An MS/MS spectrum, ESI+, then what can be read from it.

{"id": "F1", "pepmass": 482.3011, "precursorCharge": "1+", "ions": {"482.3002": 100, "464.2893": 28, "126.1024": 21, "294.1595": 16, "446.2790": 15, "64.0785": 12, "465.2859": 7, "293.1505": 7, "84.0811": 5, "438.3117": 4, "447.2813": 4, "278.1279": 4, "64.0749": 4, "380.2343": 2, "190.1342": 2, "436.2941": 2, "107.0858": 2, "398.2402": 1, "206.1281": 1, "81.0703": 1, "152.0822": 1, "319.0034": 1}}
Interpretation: By mass alone: 107.0858 C8H11+, 84.0811 C5H10N+. Observed at 4.1 min.

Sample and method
Sample origin: Euphorbiaceae
MS platform: Q-Exactive Plus
Preparation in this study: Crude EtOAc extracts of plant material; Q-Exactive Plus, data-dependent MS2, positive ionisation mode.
Method: Q-Exactive Plus, ddMS2, positive mode
Setting: New Caledonia
Extract: ethyl acetate
Material: plant crude extract
Dataset: New Caledonian Euphorbiaceae part1
Repository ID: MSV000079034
